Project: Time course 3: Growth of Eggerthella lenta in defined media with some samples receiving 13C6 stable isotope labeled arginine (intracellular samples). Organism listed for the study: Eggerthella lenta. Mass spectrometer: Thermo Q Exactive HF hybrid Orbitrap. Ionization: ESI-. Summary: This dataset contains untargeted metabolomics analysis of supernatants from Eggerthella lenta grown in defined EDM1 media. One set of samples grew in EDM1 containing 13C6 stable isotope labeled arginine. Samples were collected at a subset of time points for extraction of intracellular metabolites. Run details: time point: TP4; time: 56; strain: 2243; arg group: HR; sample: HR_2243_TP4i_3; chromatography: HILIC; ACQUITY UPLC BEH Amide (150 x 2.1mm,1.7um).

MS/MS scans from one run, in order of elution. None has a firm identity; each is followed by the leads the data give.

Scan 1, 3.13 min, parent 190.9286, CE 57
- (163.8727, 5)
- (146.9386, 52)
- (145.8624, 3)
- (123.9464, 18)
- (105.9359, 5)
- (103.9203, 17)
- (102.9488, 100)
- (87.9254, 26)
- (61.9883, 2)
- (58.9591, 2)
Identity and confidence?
Reads as inorganic or metal-containing ion.

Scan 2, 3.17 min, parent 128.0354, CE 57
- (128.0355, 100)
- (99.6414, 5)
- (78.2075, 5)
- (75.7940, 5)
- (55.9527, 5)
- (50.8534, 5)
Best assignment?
The ion is C5H6NO3-. A better scan would help confirm this.

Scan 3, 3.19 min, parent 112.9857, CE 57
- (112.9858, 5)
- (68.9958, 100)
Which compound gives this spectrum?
[M-H]- of C2HF3O2, probably Trifluoroacetic acid, O=C(O)C(F)(F)F. A better scan would help confirm this.
Possible structures for C2HF3O2 [M-H]- (probability): Trifluoroacetic acid, O=C(O)C(F)(F)F (76%); other (24%)
Fragment ions: 68.9958: CF3- (loss of CO2); 112.9858: C2F3O2- precursor

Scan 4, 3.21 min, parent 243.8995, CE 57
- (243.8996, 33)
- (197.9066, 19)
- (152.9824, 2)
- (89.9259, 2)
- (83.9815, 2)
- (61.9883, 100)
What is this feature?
Reads as inorganic or metal-containing ion. A better scan would help confirm this.

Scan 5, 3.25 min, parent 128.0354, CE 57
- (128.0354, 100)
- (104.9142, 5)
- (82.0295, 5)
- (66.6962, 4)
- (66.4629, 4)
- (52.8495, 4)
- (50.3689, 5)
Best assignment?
The ion is C5H6NO3-. A better scan would help confirm this.

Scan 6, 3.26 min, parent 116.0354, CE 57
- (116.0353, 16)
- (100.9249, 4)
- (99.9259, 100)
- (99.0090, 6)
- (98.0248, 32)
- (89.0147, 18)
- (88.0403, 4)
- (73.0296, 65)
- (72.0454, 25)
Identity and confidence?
The ion is C4H6NO3-. The spectrum may be mixed.
Fragment ions: 72.0454: C3H6NO- (loss of CO2); 73.0296: C3H5O2- (loss of HNCO); 98.0248: C4H4NO2- (loss of H2O); 99.0090: C4H3O3- (loss of NH3); 116.0353: C4H6NO3- precursor

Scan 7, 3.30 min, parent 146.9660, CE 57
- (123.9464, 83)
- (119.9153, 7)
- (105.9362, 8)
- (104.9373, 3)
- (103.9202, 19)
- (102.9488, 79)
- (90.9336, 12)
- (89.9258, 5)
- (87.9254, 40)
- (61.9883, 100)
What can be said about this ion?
Reads as inorganic or metal-containing ion. The spectrum may be mixed.

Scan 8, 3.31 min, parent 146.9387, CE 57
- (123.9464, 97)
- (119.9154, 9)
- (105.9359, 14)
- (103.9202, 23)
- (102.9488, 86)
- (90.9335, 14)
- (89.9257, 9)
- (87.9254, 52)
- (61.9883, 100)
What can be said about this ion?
Reads as inorganic or metal-containing ion.

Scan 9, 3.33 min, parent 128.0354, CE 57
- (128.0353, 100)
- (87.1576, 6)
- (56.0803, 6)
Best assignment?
Best ion formula, uncertain: C5H6NO3-. A better scan would help confirm this.

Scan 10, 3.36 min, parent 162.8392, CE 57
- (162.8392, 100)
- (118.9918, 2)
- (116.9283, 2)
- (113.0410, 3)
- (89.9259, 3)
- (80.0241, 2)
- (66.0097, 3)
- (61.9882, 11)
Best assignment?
Reads as inorganic or metal-containing ion. A better scan would help confirm this.

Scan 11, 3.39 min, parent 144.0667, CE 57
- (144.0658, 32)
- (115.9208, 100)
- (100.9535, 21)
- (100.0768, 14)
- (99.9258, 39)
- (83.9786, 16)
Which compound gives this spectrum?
Best ion formula, uncertain: C6H10NO3-. A better scan would help confirm this.

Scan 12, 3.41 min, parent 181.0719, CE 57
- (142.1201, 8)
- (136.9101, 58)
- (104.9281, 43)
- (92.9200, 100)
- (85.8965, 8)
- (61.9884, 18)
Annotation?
Best ion formula, uncertain: C6H13O6-. Some main peaks are unassigned, so the spectrum may be mixed.

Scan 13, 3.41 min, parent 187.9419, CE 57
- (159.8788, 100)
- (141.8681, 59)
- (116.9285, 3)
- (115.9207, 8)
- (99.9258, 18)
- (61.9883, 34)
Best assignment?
Reads as inorganic or metal-containing ion. The spectrum may be mixed.

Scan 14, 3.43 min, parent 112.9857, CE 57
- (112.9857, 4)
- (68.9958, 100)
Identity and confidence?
[M-H]- of C2HF3O2; best candidate, uncertain: Trifluoroacetic acid, O=C(O)C(F)(F)F. A better scan would help confirm this.
Possible structures for C2HF3O2 [M-H]- (probability): Trifluoroacetic acid, O=C(O)C(F)(F)F (65%); 2,2-difluoro-2-hydroxyacetyl fluoride, O=C(F)C(O)(F)F (3%); other (32%)
Fragment ions: 68.9958: CF3- (loss of CO2); 112.9857: C2F3O2- precursor

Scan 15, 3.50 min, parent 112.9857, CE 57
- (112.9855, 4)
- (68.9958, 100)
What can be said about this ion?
[M-H]- of C2HF3O2; best candidate, uncertain: Trifluoroacetic acid, O=C(O)C(F)(F)F. Likely class: Carboxylic acids and derivatives. A better scan would help confirm this.
Possible structures for C2HF3O2 [M-H]- (probability): Trifluoroacetic acid, O=C(O)C(F)(F)F (65%); 2,2-difluoro-2-hydroxyacetyl fluoride, O=C(F)C(O)(F)F (3%); other (32%)
Fragment ions: 68.9958: CF3- (loss of CO2); 112.9855: C2F3O2- precursor
